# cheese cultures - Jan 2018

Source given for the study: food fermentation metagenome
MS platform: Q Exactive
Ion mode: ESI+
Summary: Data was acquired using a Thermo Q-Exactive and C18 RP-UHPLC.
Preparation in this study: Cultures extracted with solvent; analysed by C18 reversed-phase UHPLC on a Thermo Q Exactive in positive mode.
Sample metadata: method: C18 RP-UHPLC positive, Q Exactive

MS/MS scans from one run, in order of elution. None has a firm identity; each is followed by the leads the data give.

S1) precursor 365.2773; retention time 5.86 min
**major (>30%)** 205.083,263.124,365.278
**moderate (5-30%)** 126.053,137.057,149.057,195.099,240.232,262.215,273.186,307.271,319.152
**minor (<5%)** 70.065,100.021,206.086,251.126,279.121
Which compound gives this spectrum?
Tentative composition C19H38N2NaO3+.

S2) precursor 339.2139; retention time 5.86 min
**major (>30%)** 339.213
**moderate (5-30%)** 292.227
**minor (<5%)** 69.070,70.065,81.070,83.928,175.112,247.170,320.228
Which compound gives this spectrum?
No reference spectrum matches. Formula: undetermined. By mass alone: 81.070 C6H9+, 70.065 C4H8N+, 69.070 C5H9+.

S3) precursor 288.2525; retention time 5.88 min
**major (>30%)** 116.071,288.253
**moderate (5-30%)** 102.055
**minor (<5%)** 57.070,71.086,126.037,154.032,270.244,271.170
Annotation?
[M+H]+ of C16H33NO3; a weak lead is 2-(dodecylamino)-3-hydroxybutanoic acid, CCCCCCCCCCCCNC(C(=O)O)C(C)O or something close to it. Confidence 0.58.
Fragment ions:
  57.070 C4H9+
  71.086 C5H11+
  102.055 C4H8NO2+ (C12H26O lost)
  116.071 C5H10NO2+ (C11H24O lost)
  270.244 C16H32NO2+ (H2O lost)
  288.253 C16H34NO3+ precursor
Candidates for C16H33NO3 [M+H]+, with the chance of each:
  2-(dodecylamino)-3-hydroxybutanoic acid, CCCCCCCCCCCCNC(C(=O)O)C(C)O 0.58
  not listed 0.42

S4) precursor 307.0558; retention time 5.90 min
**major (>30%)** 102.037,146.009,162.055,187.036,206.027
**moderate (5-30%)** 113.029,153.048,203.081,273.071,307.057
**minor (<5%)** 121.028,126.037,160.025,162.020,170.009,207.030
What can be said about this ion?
Tentative composition C14H15N2O2S2+. Confidence 0.50.
Fragment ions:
  102.037 C4H8NS+
  121.028 C7H5O2+ (C7H10N2S2 lost)
  146.009 C5H8NS2+ (C9H7NO2 lost)
  153.048 C7H9N2S+ (C7H6O2S lost)
  162.055 C9H8NO2+ (C5H7NS2 lost)
  187.036 C7H11N2S2+ (C7H4O2 lost)
  203.081 C11H11N2O2+ (C3H4S2 lost)
  206.027 C10H8NO2S+ (C4H7NS lost)
  307.057 C14H15N2O2S2+ precursor

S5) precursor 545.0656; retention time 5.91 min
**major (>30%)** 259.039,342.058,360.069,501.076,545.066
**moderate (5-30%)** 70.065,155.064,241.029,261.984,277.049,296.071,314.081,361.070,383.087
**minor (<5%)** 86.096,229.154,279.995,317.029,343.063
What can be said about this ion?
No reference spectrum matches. Formula: undetermined. Mass differences fit CO2 to 501.076. By mass alone: 70.065 C4H8N+.

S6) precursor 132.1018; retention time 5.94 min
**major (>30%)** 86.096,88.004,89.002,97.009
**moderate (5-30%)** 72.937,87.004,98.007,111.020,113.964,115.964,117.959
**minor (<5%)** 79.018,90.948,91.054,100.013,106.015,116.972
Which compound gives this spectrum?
The ion is C6H14NO2+. Much of the strong signal is not assigned to this ion.

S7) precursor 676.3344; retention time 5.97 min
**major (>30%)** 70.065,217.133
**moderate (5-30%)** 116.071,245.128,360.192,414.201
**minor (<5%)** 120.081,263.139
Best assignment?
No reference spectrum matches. Formula: undetermined. By mass alone: 116.071 C5H10NO2+, 70.065 C4H8N+.

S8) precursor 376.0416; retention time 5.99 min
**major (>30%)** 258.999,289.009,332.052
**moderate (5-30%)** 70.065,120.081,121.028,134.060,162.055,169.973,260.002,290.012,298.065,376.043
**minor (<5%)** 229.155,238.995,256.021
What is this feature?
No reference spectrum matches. Candidate ion formulas, none certain: C16H14N3O4S2+ 0.77. If right, neutral C16H13N3O4S2, [M+H]+. If C16H14N3O4S2+: peaks explained: 332.052 C15H14N3O2S2+, 298.065 C15H12N3O2S+, 289.009 C13H9N2O2S2+, 258.999 C12H7N2OS2+, 256.021 C9H10N3O2S2+, 238.995 C9H7N2O2S2+, 169.973 C6H4NOS2+, 162.055 C9H8NO2+, 134.060 C8H8NO+, 121.028 C7H5O2+, 120.081 C8H10N+, 70.065 C4H8N+. Mass differences fit CO2 to 332.052.

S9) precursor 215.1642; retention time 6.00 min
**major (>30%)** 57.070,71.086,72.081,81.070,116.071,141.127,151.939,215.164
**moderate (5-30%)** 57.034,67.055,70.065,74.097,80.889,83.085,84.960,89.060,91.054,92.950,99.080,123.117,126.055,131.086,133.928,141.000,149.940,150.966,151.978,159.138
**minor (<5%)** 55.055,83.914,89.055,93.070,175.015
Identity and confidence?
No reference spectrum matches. Formula: undetermined. By mass alone: 159.138 C9H19O2+, 141.127 C9H17O+, 123.117 C9H15+, 89.060 C4H9O2+, 83.085 C6H11+, 81.070 C6H9+, 71.086 C5H11+, 67.055 C5H7+, 57.070 C4H9+, 57.034 C3H5O+.

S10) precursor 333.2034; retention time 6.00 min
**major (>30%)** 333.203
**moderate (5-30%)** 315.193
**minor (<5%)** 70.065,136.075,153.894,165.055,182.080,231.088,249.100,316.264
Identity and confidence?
Ion C18H30NaO4+, likely [M+Na]+ of C18H30O4; structure open. This scan alone may not settle the call. Confidence 0.81.
Fragment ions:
  165.055 C9H9O3+ (C9H21NaO lost)
  315.193 C18H28NaO3+ (H2O lost)
  333.203 C18H30NaO4+ precursor

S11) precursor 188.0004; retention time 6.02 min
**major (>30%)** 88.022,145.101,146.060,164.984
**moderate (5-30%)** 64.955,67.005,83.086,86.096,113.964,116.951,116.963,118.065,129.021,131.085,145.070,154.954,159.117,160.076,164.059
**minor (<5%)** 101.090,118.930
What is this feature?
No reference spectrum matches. Formula: undetermined.

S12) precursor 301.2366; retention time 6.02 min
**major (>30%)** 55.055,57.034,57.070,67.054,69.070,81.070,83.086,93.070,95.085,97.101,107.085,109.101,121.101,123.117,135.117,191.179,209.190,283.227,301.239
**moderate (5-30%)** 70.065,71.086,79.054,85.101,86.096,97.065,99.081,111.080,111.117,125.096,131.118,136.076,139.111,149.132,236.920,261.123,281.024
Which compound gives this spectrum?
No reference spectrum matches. Formula: undetermined. Mass differences fit H2O to 283.227. By mass alone: 125.096 C8H13O+, 123.117 C9H15+, 111.117 C8H15+, 111.080 C7H11O+, 109.101 C8H13+, 99.081 C6H11O+, 97.101 C7H13+, 97.065 C6H9O+, 95.085 C7H11+, 93.070 C7H9+, 86.096 C5H12N+, 85.101 C6H13+, 83.086 C6H11+, 81.070 C6H9+, 79.054 C6H7+, 71.086 C5H11+, 70.065 C4H8N+, 69.070 C5H9+, 67.054 C5H7+, 57.070 C4H9+, 57.034 C3H5O+, 55.055 C4H7+.

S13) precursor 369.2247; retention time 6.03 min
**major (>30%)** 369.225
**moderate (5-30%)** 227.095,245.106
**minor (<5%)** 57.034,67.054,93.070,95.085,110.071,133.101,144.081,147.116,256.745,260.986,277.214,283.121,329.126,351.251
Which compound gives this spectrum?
The ion is C18H34NaO6+. Another ion of the same compound would help confirm this.

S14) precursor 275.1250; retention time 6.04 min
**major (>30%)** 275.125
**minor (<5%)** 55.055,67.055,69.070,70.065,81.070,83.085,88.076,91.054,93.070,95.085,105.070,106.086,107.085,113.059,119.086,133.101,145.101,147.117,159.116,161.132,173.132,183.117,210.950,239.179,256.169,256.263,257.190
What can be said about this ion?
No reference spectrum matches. Formula: undetermined. By mass alone: 173.132 C13H17+, 161.132 C12H17+, 159.116 C12H15+, 147.117 C11H15+, 145.101 C11H13+, 133.101 C10H13+, 119.086 C9H11+, 107.085 C8H11+, 106.086 C4H12NO2+, 105.070 C8H9+, 95.085 C7H11+, 93.070 C7H9+, 91.054 C7H7+, 88.076 C4H10NO+, 83.085 C6H11+, 81.070 C6H9+, 70.065 C4H8N+, 69.070 C5H9+, 67.055 C5H7+, 55.055 C4H7+.

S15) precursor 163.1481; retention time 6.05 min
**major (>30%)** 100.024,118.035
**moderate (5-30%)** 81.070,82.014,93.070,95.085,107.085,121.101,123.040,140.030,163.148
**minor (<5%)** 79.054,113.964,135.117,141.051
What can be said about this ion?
The ion is C12H19+. This scan alone may not settle the call. Much of the strong signal is not assigned to this ion.
